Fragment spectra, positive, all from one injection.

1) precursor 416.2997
(67.0543, 0.16) (C5H7+);(71.0854, 0.10) (C5H11+);(81.0699, 0.11) (C6H9+);(93.0697, 0.16) (C7H9+);(95.0853, 0.11) (C7H11+);(105.0697, 0.32) (C8H9+);(117.0697, 0.26) (C9H9+);(119.0855, 0.38) (C9H11+);(129.0543, 0.10) (C6H9O3+);(131.0854, 0.19) (C10H11+);(133.1008, 0.14) (C10H13+);(175.1477, 0.26) (C13H19+);(187.1477, 0.18) (C14H19+);(189.1635, 1.00) (C14H21+);(201.1634, 0.13) (C15H21+);(299.1989, 0.59);(317.2110, 0.94) (C20H29O3+ (loss of C2H13NO3));(335.2202, 0.27) (C20H31O4+ (loss of C2H11NO2))
What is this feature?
Tentative composition C22H42NO6+. This scan alone may not settle the call. Eluted at 5.3 min.

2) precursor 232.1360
(55.0545, 0.13) (C4H7+);(58.9951, 0.36) (C2H3S+);(67.0542, 0.30) (C5H7+);(69.0698, 0.31) (C5H9+);(73.0107, 0.05) (C3H5S+);(76.0218, 0.16) (C2H6NS+);(81.0702, 0.08) (C6H9+);(86.9901, 0.19) (C3H3OS+);(87.0264, 0.31) (C4H7S+);(101.0423, 0.11) (C5H9S+);(105.0005, 0.07) (C3H5O2S+);(109.1014, 0.21) (C8H13+);(116.0532, 0.09) (C5H10NS+);(128.1433, 0.54) (C8H18N+);(186.1314, 0.23) (C10H20NS+ (loss of CH2O2));(186.1467, 0.07);(215.1100, 0.62) (C11H19O2S+ (loss of NH3));(232.1362, 1.00) (precursor)
Best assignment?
[M+H]+ of C11H21NO2S, probably 2-heptyl-1,3-thiazolidine-4-carboxylic acid, CCCCCCCC1NC(C(=O)O)CS1. Eluted at 5.3 min.
Possible structures for C11H21NO2S [M+H]+ (probability): 2-heptyl-1,3-thiazolidine-4-carboxylic acid, CCCCCCCC1NC(C(=O)O)CS1, p=0.70 | 2-heptan-3-yl-1,3-thiazolidine-4-carboxylic acid, CCCCC(CC)C1NC(C(=O)O)CS1, p=0.03 | not listed, p=0.27

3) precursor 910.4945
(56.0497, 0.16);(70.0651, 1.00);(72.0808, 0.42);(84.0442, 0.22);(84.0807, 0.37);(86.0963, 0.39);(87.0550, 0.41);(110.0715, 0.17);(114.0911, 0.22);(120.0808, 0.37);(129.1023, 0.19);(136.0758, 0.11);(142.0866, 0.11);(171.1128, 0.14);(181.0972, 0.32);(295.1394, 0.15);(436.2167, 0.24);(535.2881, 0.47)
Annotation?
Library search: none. No confident formula. By mass alone: 171.1128 C8H15N2O2+, 142.0866 C7H12NO2+, 136.0758 C8H10NO+, 129.1023 C6H13N2O+, 120.0808 C8H10N+, 114.0911 C6H12NO+, 87.0550 C3H7N2O+, 86.0963 C5H12N+, 84.0807 C5H10N+, 84.0442 C4H6NO+, 72.0808 C4H10N+, 70.0651 C4H8N+, 56.0497 C3H6N+. Often a marker: 120.0808 (phenylalanine immonium), 86.0963 (leucine or isoleucine immonium), 84.0807 (lysine or pipecolate immonium); isomers are possible. Eluted at 5.4 min.

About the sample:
Sample origin: Mus musculus
Instrument: Q Exactive
Study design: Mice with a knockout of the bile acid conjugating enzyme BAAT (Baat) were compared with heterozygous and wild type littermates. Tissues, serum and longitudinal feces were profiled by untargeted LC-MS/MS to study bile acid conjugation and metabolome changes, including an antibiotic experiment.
This injection: extract: 70% methanol; material: jejunum; genotype: wild type
Title: BAAT knockout mouse metabolome
Tags: Mouse, bile acid, BAAT
